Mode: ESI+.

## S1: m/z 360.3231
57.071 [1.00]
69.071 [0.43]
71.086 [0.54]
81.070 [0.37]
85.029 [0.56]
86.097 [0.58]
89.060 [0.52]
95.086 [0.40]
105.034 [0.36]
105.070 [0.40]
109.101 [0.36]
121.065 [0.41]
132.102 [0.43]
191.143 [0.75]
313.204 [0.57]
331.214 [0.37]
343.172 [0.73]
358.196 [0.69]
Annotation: Low-mass fragments fit 132.102 C6H14NO2+, 121.065 C8H9O+, 109.101 C8H13+, 105.070 C8H9+, 95.086 C7H11+, 89.060 C4H9O2+, 86.097 C5H12N+, 85.029 C4H5O2+, 81.070 C6H9+, 71.086 C5H11+, 69.071 C5H9+, 57.071 C4H9+. No confident formula. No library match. Retention time: 1194 s.

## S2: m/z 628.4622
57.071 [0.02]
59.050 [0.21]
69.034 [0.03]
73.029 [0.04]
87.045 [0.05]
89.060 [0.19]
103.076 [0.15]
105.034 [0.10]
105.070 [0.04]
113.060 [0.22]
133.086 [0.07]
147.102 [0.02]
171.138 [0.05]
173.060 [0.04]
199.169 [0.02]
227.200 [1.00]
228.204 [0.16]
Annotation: Low-mass fragments fit 113.060 C6H9O2+, 103.076 C5H11O2+, 89.060 C4H9O2+, 59.050 C3H7O+. No confident formula. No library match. Retention time: 1194 s.

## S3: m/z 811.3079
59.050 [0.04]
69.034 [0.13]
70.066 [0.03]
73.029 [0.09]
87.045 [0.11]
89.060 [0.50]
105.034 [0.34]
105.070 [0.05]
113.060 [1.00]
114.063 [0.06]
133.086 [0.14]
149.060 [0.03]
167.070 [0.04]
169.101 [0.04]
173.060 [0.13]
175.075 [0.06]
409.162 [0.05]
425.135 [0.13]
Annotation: Low-mass fragments fit 113.060 C6H9O2+, 105.070 C8H9+, 89.060 C4H9O2+, 87.045 C4H7O2+, 73.029 C3H5O2+, 69.034 C4H5O+. No confident formula. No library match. Retention time: 1195 s.

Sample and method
Species: Theonella swinhoei
MS platform: Q Exactive
Study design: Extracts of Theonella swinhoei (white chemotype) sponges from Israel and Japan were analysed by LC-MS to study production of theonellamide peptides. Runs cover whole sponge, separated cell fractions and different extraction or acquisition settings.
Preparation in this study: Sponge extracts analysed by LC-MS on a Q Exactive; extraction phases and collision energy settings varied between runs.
Dataset: Theonella swinhoei (white chemotype)
